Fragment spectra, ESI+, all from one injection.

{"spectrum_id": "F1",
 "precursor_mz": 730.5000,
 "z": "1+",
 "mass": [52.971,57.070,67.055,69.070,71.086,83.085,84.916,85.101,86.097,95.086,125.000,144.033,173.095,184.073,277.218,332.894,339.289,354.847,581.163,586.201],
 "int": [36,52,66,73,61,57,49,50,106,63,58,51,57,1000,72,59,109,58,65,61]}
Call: A weak lead: PS O-33:3, C39H72NO9P, [M+H]+. Eluted at 8.2 min.
Fragment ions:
  57.070 C4H9+
  67.055 C5H7+
  69.070 C5H9+
  71.086 C5H11+
  83.085 C6H11+
  85.101 C6H13+
  86.097 C5H12N+
  95.086 C7H11+
  125.000 C2H6O4P+
  184.073 C5H15NO4P+
  339.289 C21H39O3+

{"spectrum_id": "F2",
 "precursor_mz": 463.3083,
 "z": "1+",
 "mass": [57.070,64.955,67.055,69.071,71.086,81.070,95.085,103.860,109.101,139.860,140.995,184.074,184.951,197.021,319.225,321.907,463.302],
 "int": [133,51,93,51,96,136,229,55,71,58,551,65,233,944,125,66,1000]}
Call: Fragments with one fitting formula: 109.101 C8H13+, 95.085 C7H11+, 81.070 C6H9+, 71.086 C5H11+, 67.055 C5H7+, 57.070 C4H9+. No formula scored well. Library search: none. Eluted at 7.6 min.

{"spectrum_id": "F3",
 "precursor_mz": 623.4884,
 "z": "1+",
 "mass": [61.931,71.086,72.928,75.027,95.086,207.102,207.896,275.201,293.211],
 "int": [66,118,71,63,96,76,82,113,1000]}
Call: Tentative composition C37H67O7+. Class: Fatty Acyls. Eluted at 9.6 min.
Fragment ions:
  71.086 C5H11+
  95.086 C7H11+
  207.102 C12H15O3+
  275.201 C18H27O2+
  293.211 C18H29O3+

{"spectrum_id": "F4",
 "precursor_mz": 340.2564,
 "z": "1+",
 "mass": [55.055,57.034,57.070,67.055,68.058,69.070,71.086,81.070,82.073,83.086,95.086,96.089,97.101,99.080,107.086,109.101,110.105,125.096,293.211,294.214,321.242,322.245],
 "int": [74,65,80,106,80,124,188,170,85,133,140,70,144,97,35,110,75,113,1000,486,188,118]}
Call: Losses from the precursor: H2O to 322.245. Fragments with one fitting formula: 125.096 C8H13O+, 109.101 C8H13+, 99.080 C6H11O+, 97.101 C7H13+, 95.086 C7H11+, 83.086 C6H11+, 81.070 C6H9+, 71.086 C5H11+, 69.070 C5H9+, 67.055 C5H7+, 57.070 C4H9+, 57.034 C3H5O+, 55.055 C4H7+. No formula scored well. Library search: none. Eluted at 7.3 min.

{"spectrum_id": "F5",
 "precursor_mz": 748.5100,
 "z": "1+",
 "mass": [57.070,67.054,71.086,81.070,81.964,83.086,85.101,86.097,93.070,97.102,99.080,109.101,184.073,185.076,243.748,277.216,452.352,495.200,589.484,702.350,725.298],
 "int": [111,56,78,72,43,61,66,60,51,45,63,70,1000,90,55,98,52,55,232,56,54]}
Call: Tentative composition C39H75NO10P+. Eluted at 8.1 min.
Fragment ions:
  57.070 C4H9+
  67.054 C5H7+
  71.086 C5H11+
  81.070 C6H9+
  83.086 C6H11+
  85.101 C6H13+
  86.097 C5H12N+
  93.070 C7H9+
  97.102 C7H13+
  99.080 C6H11O+
  109.101 C8H13+
  184.073 C5H15NO4P+
  277.216 C18H29O2+
  589.484 C37H65O5+

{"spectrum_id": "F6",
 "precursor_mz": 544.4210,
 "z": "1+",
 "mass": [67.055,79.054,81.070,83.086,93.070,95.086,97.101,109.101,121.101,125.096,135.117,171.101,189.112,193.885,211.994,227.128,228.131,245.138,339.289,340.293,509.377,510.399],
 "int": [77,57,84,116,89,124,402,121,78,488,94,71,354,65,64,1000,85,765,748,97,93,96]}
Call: Tentative composition C30H58NO7+. Eluted at 8.5 min.
Fragment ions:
  67.055 C5H7+
  79.054 C6H7+
  81.070 C6H9+
  83.086 C6H11+
  93.070 C7H9+
  95.086 C7H11+
  97.101 C7H13+
  109.101 C8H13+
  121.101 C9H13+
  125.096 C8H13O+
  135.117 C10H15+
  171.101 C9H15O3+
  189.112 C9H17O4+
  227.128 C12H19O4+
  245.138 C12H21O5+
  339.289 C21H39O3+

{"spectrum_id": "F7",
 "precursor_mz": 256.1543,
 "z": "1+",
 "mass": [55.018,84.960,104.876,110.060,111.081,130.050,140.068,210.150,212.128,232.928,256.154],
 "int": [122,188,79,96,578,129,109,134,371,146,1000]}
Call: Tentative composition C13H22NO4+. Eluted at 4.2 min.
Fragment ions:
  55.018 C3H3O+
  110.060 C6H8NO+
  111.081 C7H11O+
  130.050 C5H8NO3+
  210.150 C12H20NO2+ (CH2O2 lost)
  212.128 C11H18NO3+ (C2H4O lost)
  256.154 C13H22NO4+ (precursor)

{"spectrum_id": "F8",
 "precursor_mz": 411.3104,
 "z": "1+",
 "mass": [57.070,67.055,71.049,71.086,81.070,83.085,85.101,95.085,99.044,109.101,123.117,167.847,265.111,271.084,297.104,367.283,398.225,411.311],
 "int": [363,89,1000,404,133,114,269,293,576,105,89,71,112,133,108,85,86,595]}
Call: Tentative composition C24H43O5+. Eluted at 6.7 min.
Fragment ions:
  57.070 C4H9+
  67.055 C5H7+
  71.049 C4H7O+
  71.086 C5H11+
  81.070 C6H9+
  83.085 C6H11+
  85.101 C6H13+
  95.085 C7H11+
  99.044 C5H7O2+
  109.101 C8H13+
  123.117 C9H15+
  367.283 C22H39O4+ (C2H4O lost)
  411.311 C24H43O5+ (precursor)

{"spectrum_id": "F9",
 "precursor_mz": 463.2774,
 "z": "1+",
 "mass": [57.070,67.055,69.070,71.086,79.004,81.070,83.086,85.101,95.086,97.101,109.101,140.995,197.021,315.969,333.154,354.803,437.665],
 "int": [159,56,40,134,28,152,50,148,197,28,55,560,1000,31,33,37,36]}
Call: Fragments with one fitting formula: 109.101 C8H13+, 95.086 C7H11+, 85.101 C6H13+, 83.086 C6H11+, 81.070 C6H9+, 71.086 C5H11+, 67.055 C5H7+, 57.070 C4H9+. Candidate ion formulas, none certain: C23H40N2NaO6+ (score 0.24, explains 87%). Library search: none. Eluted at 7.8 min.

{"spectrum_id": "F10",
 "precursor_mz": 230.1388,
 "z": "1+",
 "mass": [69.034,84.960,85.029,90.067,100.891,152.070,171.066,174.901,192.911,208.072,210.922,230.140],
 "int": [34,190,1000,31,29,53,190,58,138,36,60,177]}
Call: Tentative composition C11H20NO4+. Eluted at 0.5 min.
Fragment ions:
  85.029 C4H5O2+
  152.070 C8H10NO2+ (C3H10O2 lost)
  171.066 C8H11O4+ (C3H9N lost)
  230.140 C11H20NO4+ (precursor)

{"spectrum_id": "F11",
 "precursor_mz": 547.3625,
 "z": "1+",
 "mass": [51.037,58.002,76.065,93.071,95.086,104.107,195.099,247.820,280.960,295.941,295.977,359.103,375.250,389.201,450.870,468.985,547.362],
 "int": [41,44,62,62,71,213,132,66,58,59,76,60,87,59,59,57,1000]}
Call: Fragments with one fitting formula: 104.107 C5H14NO+, 95.086 C7H11+. Often a marker: 104.107 (choline); isomers are possible. No formula scored well. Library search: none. Eluted at 7.3 min.

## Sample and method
Organism: Mus musculus
Instrument: Q Exactive
Sex: female
Material: uterine cervix
Extract: methanol-water (1:1)
Method: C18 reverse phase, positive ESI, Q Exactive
Dataset: ABX 3D Mouse Plates 17-21
Repository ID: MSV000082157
